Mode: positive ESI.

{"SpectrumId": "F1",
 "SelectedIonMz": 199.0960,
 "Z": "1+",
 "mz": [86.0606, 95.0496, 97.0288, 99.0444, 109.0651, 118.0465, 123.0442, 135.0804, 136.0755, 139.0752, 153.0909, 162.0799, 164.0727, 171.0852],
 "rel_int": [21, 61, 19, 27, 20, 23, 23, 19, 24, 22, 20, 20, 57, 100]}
Ion C10H15O4+, likely [M+H]+ of C10H14O4; structure open. A better scan would help confirm this. Estimated probability 0.90. Elutes at 59 s.
Annotated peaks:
153.0909: C9H13O2+ (CH2O2 lost)
139.0752: C8H11O2+ (C2H4O2 lost)
123.0442: C7H7O2+ (C3H8O2 lost)
109.0651: C7H9O+ (C3H6O3 lost)
99.0444: C5H7O2+
97.0288: C5H5O2+
95.0496: C6H7O+

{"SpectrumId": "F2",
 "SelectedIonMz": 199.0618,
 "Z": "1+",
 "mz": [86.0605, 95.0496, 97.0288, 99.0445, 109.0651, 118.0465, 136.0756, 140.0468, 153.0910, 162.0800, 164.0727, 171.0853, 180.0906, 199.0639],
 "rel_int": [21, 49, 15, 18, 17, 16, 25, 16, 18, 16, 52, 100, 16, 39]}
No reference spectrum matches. No formula scored well. Small ions: 109.0651 C7H9O+, 99.0445 C5H7O2+, 97.0288 C5H5O2+, 95.0496 C6H7O+, 86.0605 C4H8NO+. Elutes at 60 s.

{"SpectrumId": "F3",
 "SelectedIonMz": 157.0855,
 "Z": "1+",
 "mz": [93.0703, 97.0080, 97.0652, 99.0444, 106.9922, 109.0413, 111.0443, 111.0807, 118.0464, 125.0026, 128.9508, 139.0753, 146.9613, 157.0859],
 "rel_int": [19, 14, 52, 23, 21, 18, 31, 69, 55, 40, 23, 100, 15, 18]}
Ion C8H13O3+, likely [M+H]+ of C8H12O3; structure open. Estimated probability 0.87. Elutes at 60 s.
Annotated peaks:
157.0859: precursor
139.0753: C8H11O2+ (H2O lost)
111.0807: C7H11O+ (CH2O2 lost)
111.0443: C6H7O2+ (C2H6O lost)
99.0444: C5H7O2+ (C3H6O lost)
97.0652: C6H9O+ (C2H4O2 lost)
93.0703: C7H9+ (CH2O2 + H2O lost)

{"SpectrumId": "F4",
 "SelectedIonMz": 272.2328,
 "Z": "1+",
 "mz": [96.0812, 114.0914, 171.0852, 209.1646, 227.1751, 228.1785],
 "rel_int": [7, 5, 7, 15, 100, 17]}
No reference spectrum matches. Formula candidates: C14H30N3O2+ (61% of fragment height). Losses from the precursor: C2H7N to 227.1751. Small ions: 96.0812 C6H10N+. Elutes at 62 s.

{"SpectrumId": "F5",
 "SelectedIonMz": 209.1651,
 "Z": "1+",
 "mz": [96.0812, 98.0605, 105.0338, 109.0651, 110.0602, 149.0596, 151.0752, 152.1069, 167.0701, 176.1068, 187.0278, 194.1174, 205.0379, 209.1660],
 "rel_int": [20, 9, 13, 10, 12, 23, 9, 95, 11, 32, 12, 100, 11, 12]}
Ion formula probably C12H21N2O+. A better scan would help confirm this. Some main peaks are unassigned, so the spectrum may be mixed. Elutes at 63 s.

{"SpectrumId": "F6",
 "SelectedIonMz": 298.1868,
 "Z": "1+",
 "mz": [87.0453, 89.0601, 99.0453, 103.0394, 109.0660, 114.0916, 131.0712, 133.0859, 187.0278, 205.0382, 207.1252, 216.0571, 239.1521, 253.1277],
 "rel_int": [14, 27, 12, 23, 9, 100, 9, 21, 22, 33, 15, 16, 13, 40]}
Ion formula probably C12H28NO7+. A better scan would help confirm this. Estimated probability 0.63. Elutes at 65 s.
Annotated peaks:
253.1277: C10H21O7+ (C2H7N lost)
207.1252: C12H17NO2+•
133.0859: C6H13O3+
131.0712: C6H11O3+
103.0394: C4H7O3+
89.0601: C4H9O2+

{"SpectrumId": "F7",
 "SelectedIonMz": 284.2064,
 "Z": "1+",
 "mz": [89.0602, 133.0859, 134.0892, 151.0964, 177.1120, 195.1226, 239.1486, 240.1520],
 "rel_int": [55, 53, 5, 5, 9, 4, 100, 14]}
Tentatively 3,6,9,12,15-Pentaoxaheptadecan-1-ol, CCOCCOCCOCCOCCOCCO (C12H26O6, [M+NH4]+). Class: Organooxygen compounds. Estimated probability 0.55. Elutes at 67 s.
Annotated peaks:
239.1486: C10H23O6+ (C2H7N lost)
195.1226: C8H19O5+ (C4H11NO lost)
151.0964: C6H15O4+
133.0859: C6H13O3+
89.0602: C4H9O2+
Structure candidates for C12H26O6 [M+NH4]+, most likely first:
3,6,9,12,15-Pentaoxaheptadecan-1-ol, CCOCCOCCOCCOCCOCCO: 0.55
something else: 0.45

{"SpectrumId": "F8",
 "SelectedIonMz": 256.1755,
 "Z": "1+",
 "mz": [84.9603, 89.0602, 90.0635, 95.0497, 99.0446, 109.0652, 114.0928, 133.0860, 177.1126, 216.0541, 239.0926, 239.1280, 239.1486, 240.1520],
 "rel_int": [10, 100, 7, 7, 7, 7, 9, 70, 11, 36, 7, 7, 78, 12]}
Tentatively pentaethylene glycol, OCCOCCOCCOCCOCCO (C10H22O6, [M+NH4]+). Estimated probability 0.52. Elutes at 69 s.
Annotated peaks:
239.1486: C10H23O6+ (NH3 lost)
177.1126: C8H17O4+ (C2H9NO2 lost)
133.0860: C6H13O3+
109.0652: C7H9O+
99.0446: C5H7O2+
95.0497: C6H7O+
89.0602: C4H9O2+
Structure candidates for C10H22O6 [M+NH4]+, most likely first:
pentaethylene glycol, OCCOCCOCCOCCOCCO: 0.52
something else: 0.48

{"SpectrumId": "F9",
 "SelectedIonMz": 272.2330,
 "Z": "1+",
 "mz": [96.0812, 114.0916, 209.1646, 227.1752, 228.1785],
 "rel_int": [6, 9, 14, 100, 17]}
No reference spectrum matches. Formula candidates: C14H30N3O2+ (70% of fragment height). The first would be C14H29N3O2 as [M+H]+. Assuming C14H30N3O2+: fragments: 227.1752 C12H23N2O2+, 209.1646 C12H21N2O+, 114.0916 C6H12NO+, 96.0812 C6H10N+. Losses from the precursor: C2H7N to 227.1752. Elutes at 69 s.

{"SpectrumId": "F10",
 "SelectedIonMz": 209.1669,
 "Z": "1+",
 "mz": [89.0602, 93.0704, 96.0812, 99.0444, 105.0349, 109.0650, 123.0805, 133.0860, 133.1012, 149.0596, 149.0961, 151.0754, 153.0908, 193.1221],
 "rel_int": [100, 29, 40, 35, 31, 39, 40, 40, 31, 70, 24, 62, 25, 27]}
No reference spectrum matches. No formula scored well. Small ions: 109.0650 C7H9O+, 96.0812 C6H10N+, 93.0704 C7H9+. Elutes at 69 s.

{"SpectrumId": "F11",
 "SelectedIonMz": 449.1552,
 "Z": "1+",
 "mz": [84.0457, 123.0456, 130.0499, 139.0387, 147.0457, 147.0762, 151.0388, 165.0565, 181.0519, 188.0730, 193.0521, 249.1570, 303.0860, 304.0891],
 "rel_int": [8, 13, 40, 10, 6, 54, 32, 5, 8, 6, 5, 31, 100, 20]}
Ion C21H25N2O9+, likely [M+H]+ of C21H24N2O9; structure open. Estimated probability 0.87. Elutes at 70 s.
Annotated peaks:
303.0860: C16H15O6+
151.0388: C8H7O3+
147.0762: C5H11N2O3+
139.0387: C7H7O3+
130.0499: C5H8NO3+
Structure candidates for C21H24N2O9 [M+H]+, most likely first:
NC(=O)CCC(NCc1c(O)cc(O)c2c1OC(c1ccc(O)c(O)c1)C(O)C2)C(=O)O (in silico): 0.15
something else: 0.85

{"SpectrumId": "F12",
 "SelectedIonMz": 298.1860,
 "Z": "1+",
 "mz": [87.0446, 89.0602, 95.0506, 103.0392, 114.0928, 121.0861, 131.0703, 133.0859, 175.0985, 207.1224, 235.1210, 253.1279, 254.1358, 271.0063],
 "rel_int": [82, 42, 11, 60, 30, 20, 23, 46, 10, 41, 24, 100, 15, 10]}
Ion C12H28NO7+, likely [M+NH4]+ of C12H24O7; structure open. A better scan would help confirm this. Estimated probability 0.74. Elutes at 72 s.
Annotated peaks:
253.1279: C10H21O7+ (C2H7N lost)
207.1224: C9H19O5+ (C3H9NO2 lost)
133.0859: C6H13O3+
131.0703: C6H11O3+
121.0861: C5H13O3+
103.0392: C4H7O3+
89.0602: C4H9O2+
87.0446: C4H7O2+

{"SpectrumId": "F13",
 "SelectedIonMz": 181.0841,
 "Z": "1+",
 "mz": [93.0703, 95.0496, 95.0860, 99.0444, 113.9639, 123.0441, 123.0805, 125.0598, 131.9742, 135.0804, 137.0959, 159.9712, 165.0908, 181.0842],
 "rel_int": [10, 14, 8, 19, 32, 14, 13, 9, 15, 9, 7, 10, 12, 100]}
Ion formula probably C8H14NaO3+. This spectrum alone may not be enough to confirm it. Elutes at 72 s.

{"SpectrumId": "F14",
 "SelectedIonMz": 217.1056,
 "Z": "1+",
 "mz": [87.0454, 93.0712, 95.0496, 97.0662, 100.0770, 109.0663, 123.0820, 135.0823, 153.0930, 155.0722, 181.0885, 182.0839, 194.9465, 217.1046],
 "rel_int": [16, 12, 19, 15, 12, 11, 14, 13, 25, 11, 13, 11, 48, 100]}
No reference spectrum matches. No formula scored well. Small ions: 95.0496 C6H7O+. Elutes at 73 s.

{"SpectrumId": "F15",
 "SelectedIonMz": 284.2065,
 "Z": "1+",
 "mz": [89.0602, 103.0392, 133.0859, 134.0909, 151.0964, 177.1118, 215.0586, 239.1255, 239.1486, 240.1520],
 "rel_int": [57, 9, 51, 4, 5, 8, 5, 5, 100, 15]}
Tentatively 3,6,9,12,15-Pentaoxaheptadecan-1-ol, CCOCCOCCOCCOCCOCCO (C12H26O6, [M+NH4]+). Class: Organooxygen compounds. Estimated probability 0.54. Elutes at 74 s.
Annotated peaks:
239.1486: C10H23O6+ (C2H7N lost)
151.0964: C6H15O4+
133.0859: C6H13O3+
103.0392: C4H7O3+
89.0602: C4H9O2+
Structure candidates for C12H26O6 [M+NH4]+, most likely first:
3,6,9,12,15-Pentaoxaheptadecan-1-ol, CCOCCOCCOCCOCCOCCO: 0.54
something else: 0.46

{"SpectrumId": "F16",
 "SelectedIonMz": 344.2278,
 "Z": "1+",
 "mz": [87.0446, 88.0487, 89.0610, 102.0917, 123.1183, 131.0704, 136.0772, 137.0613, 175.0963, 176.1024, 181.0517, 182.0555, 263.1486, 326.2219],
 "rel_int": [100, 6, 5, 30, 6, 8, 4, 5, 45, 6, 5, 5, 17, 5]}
The ion is C14H34NO8+. Class: Organooxygen compounds. A better scan would help confirm this. Estimated probability 0.95. Elutes at 74 s.
Annotated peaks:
263.1486: C12H23O6+ (C2H11NO2 lost)
175.0963: C8H15O4+
131.0704: C6H11O3+
87.0446: C4H7O2+

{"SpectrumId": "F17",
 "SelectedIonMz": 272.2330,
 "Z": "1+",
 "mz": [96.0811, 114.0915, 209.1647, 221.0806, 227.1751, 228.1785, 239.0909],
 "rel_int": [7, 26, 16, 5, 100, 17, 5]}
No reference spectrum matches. Formula candidates: C14H30N3O2+ (63% of fragment height). The first would be C14H29N3O2 as [M+H]+. Assuming C14H30N3O2+: peaks explained: 227.1751 C12H23N2O2+, 209.1647 C12H21N2O+, 114.0915 C6H12NO+, 96.0811 C6H10N+. Losses from the precursor: C2H7N to 227.1751. Elutes at 75 s.

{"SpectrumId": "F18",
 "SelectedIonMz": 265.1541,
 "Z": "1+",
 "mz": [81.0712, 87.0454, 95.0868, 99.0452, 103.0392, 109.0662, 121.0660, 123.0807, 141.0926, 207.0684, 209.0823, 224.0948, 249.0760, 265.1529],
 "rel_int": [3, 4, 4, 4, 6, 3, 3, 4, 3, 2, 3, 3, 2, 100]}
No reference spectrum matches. No formula scored well. Small ions: 103.0392 C4H7O3+. Elutes at 76 s.

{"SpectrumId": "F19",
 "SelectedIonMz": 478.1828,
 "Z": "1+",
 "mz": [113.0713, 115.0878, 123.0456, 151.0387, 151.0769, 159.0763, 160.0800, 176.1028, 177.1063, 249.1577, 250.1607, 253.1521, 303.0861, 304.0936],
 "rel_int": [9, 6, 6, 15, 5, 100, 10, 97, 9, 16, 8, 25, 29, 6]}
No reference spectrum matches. No formula scored well. Small ions: 159.0763 C6H11N2O3+, 113.0713 C5H9N2O+. Elutes at 77 s.

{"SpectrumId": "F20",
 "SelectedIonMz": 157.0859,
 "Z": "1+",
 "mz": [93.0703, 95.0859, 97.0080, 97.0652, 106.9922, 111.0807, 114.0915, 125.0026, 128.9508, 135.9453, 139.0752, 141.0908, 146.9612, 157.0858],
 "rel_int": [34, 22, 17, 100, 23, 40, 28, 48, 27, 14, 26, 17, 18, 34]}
Ion C8H13O3+, likely [M+H]+ of C8H12O3; structure open. Estimated probability 0.90. Elutes at 79 s.
Annotated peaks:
157.0858: precursor
139.0752: C8H11O2+ (H2O lost)
111.0807: C7H11O+ (CH2O2 lost)
97.0652: C6H9O+ (C2H4O2 lost)
95.0859: C7H11+ (CH2O3 lost)
93.0703: C7H9+ (CH2O2 + H2O lost)

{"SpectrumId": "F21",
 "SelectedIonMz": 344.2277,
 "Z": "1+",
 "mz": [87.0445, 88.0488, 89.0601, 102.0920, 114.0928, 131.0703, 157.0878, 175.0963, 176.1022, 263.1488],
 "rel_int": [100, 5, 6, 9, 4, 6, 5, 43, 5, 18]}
Likely heptaethylene glycol, OCCOCCOCCOCCOCCOCCOCCO (C14H30O8, [M+NH4]+). Class: Organooxygen compounds. A better scan would help confirm this. Estimated probability 0.76. Elutes at 79 s.
Annotated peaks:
263.1488: C12H23O6+ (C2H11NO2 lost)
175.0963: C8H15O4+
131.0703: C6H11O3+
89.0601: C4H9O2+ (*CCOCCO)
87.0445: C4H7O2+
Structure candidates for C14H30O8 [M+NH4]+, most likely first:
heptaethylene glycol, OCCOCCOCCOCCOCCOCCOCCO: 0.76
something else: 0.24

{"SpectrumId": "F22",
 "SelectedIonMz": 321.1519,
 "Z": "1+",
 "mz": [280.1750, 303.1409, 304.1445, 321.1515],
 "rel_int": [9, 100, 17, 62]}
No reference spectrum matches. Formula candidates: C12H26NaO8+ (59% of fragment height); C18H25O3S+ (53% of fragment height). The first would be C12H26O8 as [M+Na]+. Losses from the precursor: H2O to 303.1409. Elutes at 80 s.

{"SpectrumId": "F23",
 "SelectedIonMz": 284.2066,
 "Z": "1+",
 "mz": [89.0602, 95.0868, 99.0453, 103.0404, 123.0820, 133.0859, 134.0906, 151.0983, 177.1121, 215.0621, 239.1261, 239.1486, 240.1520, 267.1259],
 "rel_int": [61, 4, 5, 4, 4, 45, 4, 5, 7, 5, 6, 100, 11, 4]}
Ion C12H30NO6+, likely [M+NH4]+ of C12H26O6; structure open. A better scan would help confirm this. Estimated probability 0.80. Elutes at 80 s.
Annotated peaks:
239.1486: C10H23O6+ (C2H7N lost)
133.0859: C6H13O3+
89.0602: C4H9O2+
Structure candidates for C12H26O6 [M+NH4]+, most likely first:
3,6,9,12,15-Pentaoxaheptadecan-1-ol, CCOCCOCCOCCOCCOCCO: 0.25
something else: 0.75

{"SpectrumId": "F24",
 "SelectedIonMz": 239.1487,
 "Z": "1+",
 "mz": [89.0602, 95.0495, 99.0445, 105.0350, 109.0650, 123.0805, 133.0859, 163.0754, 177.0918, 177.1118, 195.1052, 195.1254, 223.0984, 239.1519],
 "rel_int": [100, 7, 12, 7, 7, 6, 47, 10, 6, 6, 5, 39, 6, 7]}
[M+H]+ of C10H22O6; a weak lead is pentaethylene glycol, OCCOCCOCCOCCOCCO or something close to it. A better scan would help confirm this. Estimated probability 0.54. Elutes at 81 s.
Annotated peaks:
239.1519: precursor
177.1118: C8H17O4+ (C2H6O2 lost)
133.0859: C6H13O3+
109.0650: C7H9O+
99.0445: C5H7O2+
95.0495: C6H7O+
89.0602: C4H9O2+
Structure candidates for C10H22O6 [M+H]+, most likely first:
pentaethylene glycol, OCCOCCOCCOCCOCCO: 0.39
something else: 0.61

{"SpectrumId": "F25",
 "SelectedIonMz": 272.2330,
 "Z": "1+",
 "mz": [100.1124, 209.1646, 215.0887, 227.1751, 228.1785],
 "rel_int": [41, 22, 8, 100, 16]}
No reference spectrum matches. Formula candidates: C14H30N3O2+ (68% of fragment height). The first would be C14H29N3O2 as [M+H]+. Assuming C14H30N3O2+: fragments: 227.1751 C12H23N2O2+, 209.1646 C12H21N2O+, 100.1124 C6H14N+. Losses from the precursor: C2H7N to 227.1751. Elutes at 81 s.

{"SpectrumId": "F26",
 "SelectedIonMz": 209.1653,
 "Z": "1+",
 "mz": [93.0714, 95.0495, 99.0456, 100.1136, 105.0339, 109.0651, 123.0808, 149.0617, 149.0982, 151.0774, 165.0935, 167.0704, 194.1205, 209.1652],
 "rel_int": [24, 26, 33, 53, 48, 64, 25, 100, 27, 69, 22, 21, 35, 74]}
Ion formula probably C12H21N2O+. A better scan would help confirm this. Some main peaks are unassigned, so the spectrum may be mixed. Elutes at 81 s.

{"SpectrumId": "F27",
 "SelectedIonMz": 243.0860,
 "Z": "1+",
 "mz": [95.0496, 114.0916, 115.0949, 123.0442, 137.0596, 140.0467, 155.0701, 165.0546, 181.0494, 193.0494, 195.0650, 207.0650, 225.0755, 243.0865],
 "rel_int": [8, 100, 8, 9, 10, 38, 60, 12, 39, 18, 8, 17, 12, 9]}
The ion is C11H15O6+. Class: Organooxygen compounds. Estimated probability 1.00. Elutes at 82 s.
Annotated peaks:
243.0865: precursor
225.0755: C11H13O5+ (H2O lost)
207.0650: C11H11O4+ (2 H2O lost)
195.0650: C10H11O4+ (CH4O2 lost)
193.0494: C10H9O4+ (CH6O2 lost)
181.0494: C9H9O4+ (C2H6O2 lost)
165.0546: C9H9O3+ (C2H6O3 lost)
155.0701: C8H11O3+ (C3H4O3 lost)
140.0467: C7H8O3+•
137.0596: C8H9O2+
123.0442: C7H7O2+
95.0496: C6H7O+

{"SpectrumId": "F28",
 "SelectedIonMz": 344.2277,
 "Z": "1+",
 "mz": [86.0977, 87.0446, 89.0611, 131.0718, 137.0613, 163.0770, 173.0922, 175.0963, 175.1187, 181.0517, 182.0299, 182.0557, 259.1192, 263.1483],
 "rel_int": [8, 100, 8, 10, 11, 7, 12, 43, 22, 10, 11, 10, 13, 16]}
Likely heptaethylene glycol, OCCOCCOCCOCCOCCOCCOCCO (C14H30O8, [M+NH4]+). Class: Organooxygen compounds. A better scan would help confirm this. Estimated probability 0.74. Elutes at 86 s.
Annotated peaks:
263.1483: C12H23O6+ (C2H11NO2 lost)
175.0963: C8H15O4+
87.0446: C4H7O2+
Structure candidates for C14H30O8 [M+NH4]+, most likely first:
heptaethylene glycol, OCCOCCOCCOCCOCCOCCOCCO: 0.74
something else: 0.26

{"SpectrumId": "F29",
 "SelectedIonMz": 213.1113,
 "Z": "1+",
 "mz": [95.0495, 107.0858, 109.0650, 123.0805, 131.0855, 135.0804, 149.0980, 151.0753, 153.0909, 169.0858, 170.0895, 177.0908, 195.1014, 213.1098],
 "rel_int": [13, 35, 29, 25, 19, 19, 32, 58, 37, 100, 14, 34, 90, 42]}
Ion formula probably C11H17O4+. A better scan would help confirm this. Estimated probability 0.84. Elutes at 86 s.
Annotated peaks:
195.1014: C11H15O3+ (H2O lost)
177.0908: C11H13O2+ (2 H2O lost)
169.0858: C9H13O3+ (C2H4O lost)
153.0909: C9H13O2+ (C2H4O2 lost)
151.0753: C9H11O2+ (C2H6O2 lost)
131.0855: C10H11+ (CH6O4 lost)
109.0650: C7H9O+
107.0858: C8H11+
95.0495: C6H7O+

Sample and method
Study organism: Bike
MS platform: Q Exactive
Study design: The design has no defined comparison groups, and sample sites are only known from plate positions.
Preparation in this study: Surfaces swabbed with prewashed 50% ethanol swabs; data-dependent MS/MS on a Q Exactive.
Extract: 50% ethanol swab
Material: swab of bike, helmet or lock surface
Setting: bike and helmet surfaces
Project: Wide MS Course Human Habitat Group 1
